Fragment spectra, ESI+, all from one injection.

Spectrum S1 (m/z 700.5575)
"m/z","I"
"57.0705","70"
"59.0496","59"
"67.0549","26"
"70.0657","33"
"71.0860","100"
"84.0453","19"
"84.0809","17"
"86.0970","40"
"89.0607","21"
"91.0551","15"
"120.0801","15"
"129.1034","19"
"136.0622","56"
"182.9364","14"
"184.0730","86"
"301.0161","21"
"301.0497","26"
Fragments with one fitting formula: 91.0551 C7H7+, 86.0970 C5H12N+, 84.0809 C5H10N+, 71.0860 C5H11+, 70.0657 C4H8N+, 67.0549 C5H7+, 59.0496 C3H7O+, 57.0705 C4H9+. Commonly read as 84.0809 (lysine or pipecolate immonium), 70.0657 (proline immonium), though other structures fit.

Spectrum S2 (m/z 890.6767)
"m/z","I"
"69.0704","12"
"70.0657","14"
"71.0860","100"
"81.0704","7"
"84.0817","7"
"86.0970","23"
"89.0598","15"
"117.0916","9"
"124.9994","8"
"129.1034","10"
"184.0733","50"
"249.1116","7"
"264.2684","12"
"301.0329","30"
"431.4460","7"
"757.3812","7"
Fragments with one fitting formula: 117.0916 C6H13O2+, 89.0598 C4H9O2+, 86.0970 C5H12N+, 81.0704 C6H9+, 71.0860 C5H11+, 70.0657 C4H8N+, 69.0704 C5H9+. Commonly read as 89.0598 (polyethylene glycol unit), though other structures fit.

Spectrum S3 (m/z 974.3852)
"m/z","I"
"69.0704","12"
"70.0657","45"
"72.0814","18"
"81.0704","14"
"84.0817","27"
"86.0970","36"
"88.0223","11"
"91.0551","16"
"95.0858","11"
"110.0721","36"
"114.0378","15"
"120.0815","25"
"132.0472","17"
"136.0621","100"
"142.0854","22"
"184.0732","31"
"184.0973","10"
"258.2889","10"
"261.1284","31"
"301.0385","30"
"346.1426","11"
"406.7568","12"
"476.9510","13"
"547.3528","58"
Fragments with one fitting formula: 95.0858 C7H11+, 91.0551 C7H7+, 86.0970 C5H12N+, 81.0704 C6H9+, 72.0814 C4H10N+, 70.0657 C4H8N+, 69.0704 C5H9+. Commonly read as 91.0551 (benzyl or tropylium), 70.0657 (proline immonium), though other structures fit.

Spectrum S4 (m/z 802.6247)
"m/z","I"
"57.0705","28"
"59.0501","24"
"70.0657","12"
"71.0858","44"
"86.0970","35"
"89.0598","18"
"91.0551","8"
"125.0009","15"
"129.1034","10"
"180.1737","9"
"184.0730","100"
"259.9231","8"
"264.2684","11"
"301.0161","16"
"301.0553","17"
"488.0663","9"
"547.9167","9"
Fragments with one fitting formula: 91.0551 C7H7+, 89.0598 C4H9O2+, 86.0970 C5H12N+, 71.0858 C5H11+, 70.0657 C4H8N+, 57.0705 C4H9+. Commonly read as 89.0598 (polyethylene glycol unit), though other structures fit.

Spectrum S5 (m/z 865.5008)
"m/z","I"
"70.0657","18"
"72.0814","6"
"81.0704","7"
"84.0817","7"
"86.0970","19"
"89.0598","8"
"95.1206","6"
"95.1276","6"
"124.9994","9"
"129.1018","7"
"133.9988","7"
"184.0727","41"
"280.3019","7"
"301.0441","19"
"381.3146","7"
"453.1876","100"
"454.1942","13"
Fragments with one fitting formula: 89.0598 C4H9O2+, 86.0970 C5H12N+, 81.0704 C6H9+, 72.0814 C4H10N+, 70.0657 C4H8N+. Commonly read as 70.0657 (proline immonium), though other structures fit.

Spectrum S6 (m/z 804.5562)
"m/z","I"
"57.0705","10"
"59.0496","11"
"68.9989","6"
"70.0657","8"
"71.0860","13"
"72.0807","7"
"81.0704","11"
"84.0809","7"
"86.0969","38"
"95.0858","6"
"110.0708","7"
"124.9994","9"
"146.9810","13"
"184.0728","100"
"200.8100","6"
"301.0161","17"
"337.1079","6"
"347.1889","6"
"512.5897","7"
Fragments with one fitting formula: 110.0708 C5H8N3+, 95.0858 C7H11+, 86.0969 C5H12N+, 84.0809 C5H10N+, 81.0704 C6H9+, 72.0807 C4H10N+, 71.0860 C5H11+, 70.0657 C4H8N+, 59.0496 C3H7O+, 57.0705 C4H9+.

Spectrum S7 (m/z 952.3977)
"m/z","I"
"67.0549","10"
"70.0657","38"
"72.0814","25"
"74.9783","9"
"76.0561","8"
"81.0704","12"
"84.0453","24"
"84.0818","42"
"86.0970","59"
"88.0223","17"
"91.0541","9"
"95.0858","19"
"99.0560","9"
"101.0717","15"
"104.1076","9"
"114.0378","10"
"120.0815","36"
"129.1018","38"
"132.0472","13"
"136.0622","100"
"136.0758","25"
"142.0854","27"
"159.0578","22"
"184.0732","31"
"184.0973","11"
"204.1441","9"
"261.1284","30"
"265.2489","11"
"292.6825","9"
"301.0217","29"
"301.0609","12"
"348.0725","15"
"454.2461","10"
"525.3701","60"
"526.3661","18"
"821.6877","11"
Fragments with one fitting formula: 136.0758 C8H10NO+, 104.1076 C5H14NO+, 101.0717 C4H9N2O+, 99.0560 C4H7N2O+, 95.0858 C7H11+, 91.0541 C7H7+, 86.0970 C5H12N+, 81.0704 C6H9+, 72.0814 C4H10N+, 70.0657 C4H8N+, 67.0549 C5H7+. Commonly read as 136.0758 (tyrosine immonium), 70.0657 (proline immonium), though other structures fit.

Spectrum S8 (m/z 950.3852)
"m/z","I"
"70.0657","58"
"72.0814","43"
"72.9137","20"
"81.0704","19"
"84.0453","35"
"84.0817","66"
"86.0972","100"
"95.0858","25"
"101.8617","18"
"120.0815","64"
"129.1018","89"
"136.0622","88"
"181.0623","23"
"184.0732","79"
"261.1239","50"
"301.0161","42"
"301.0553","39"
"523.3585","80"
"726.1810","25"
Fragments with one fitting formula: 95.0858 C7H11+, 86.0972 C5H12N+, 81.0704 C6H9+, 72.0814 C4H10N+, 70.0657 C4H8N+. Commonly read as 70.0657 (proline immonium), though other structures fit.

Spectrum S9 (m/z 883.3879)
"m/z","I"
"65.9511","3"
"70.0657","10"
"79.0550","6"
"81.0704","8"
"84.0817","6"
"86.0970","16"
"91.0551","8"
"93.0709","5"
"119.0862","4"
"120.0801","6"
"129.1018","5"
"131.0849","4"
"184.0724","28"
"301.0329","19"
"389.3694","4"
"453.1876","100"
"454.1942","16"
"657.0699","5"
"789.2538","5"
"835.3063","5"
Fragments with one fitting formula: 91.0551 C7H7+, 86.0970 C5H12N+, 81.0704 C6H9+, 79.0550 C6H7+, 70.0657 C4H8N+.

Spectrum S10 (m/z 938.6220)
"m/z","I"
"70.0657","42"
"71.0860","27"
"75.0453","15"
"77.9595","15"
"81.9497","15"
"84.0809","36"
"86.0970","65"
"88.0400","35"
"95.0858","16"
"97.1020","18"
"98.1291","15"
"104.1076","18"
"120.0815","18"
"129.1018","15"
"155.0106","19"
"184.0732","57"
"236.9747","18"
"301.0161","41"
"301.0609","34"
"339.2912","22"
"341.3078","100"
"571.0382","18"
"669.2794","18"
Fragments with one fitting formula: 104.1076 C5H14NO+, 97.1020 C7H13+, 95.0858 C7H11+, 88.0400 C3H6NO2+, 86.0970 C5H12N+, 84.0809 C5H10N+, 71.0860 C5H11+, 70.0657 C4H8N+. Commonly read as 104.1076 (choline), 84.0809 (lysine or pipecolate immonium), 70.0657 (proline immonium), though other structures fit.

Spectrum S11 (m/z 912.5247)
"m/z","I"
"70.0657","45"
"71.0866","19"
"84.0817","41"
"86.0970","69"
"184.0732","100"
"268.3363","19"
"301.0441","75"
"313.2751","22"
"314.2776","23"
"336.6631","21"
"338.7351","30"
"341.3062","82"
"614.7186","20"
Fragments with one fitting formula: 86.0970 C5H12N+, 70.0657 C4H8N+. Commonly read as 70.0657 (proline immonium), though other structures fit.

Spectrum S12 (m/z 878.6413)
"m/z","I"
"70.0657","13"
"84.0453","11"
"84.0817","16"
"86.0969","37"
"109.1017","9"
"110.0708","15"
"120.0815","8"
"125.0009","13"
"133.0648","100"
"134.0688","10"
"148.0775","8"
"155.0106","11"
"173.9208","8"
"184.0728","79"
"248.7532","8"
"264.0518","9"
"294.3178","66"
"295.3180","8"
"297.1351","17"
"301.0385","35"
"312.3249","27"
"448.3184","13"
Fragments with one fitting formula: 110.0708 C5H8N3+, 109.1017 C8H13+, 86.0969 C5H12N+, 70.0657 C4H8N+.

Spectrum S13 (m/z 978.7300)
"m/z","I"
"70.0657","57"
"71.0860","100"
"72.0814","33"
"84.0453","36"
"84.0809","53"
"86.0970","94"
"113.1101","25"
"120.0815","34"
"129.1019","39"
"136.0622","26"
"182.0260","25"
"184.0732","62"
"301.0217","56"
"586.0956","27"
Fragments with one fitting formula: 86.0970 C5H12N+, 84.0809 C5H10N+, 72.0814 C4H10N+, 71.0860 C5H11+, 70.0657 C4H8N+. Commonly read as 84.0809 (lysine or pipecolate immonium), 70.0657 (proline immonium), though other structures fit.

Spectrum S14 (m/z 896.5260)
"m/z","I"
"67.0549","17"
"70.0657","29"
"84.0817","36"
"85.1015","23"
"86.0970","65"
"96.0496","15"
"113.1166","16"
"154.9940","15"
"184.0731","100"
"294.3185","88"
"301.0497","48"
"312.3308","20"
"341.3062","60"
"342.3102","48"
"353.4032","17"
Fragments with one fitting formula: 86.0970 C5H12N+, 85.1015 C6H13+, 70.0657 C4H8N+, 67.0549 C5H7+. Commonly read as 70.0657 (proline immonium), though other structures fit.

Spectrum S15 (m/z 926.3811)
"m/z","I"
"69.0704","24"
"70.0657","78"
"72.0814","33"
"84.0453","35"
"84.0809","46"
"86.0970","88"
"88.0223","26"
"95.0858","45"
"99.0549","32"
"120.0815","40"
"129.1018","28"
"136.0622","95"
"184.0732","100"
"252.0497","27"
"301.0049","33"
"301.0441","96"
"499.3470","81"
Fragments with one fitting formula: 99.0549 C4H7N2O+, 95.0858 C7H11+, 86.0970 C5H12N+, 84.0809 C5H10N+, 72.0814 C4H10N+, 70.0657 C4H8N+, 69.0704 C5H9+. Commonly read as 84.0809 (lysine or pipecolate immonium), 70.0657 (proline immonium), though other structures fit.

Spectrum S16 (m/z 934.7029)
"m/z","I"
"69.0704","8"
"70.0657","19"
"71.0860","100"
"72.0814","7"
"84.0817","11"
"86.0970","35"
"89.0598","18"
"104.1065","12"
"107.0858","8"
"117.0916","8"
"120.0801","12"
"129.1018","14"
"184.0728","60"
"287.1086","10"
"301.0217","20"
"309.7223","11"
Fragments with one fitting formula: 117.0916 C6H13O2+, 107.0858 C8H11+, 104.1065 C5H14NO+, 89.0598 C4H9O2+, 86.0970 C5H12N+, 72.0814 C4H10N+, 71.0860 C5H11+, 70.0657 C4H8N+, 69.0704 C5H9+. Commonly read as 89.0598 (polyethylene glycol unit), 70.0657 (proline immonium), though other structures fit.

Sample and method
Organism listed for the study: Rattus norvegicus
Acquired on: Thermo Q Exactive HF-X Orbitrap
Run details: method: positive ion mode, reversed phase HSS T3; chromatography: Reversed phase; ACQUITY UPLC HSS T3 (100 x 2.1mm,1.8um); material: Rat H9C2 cell line
Title: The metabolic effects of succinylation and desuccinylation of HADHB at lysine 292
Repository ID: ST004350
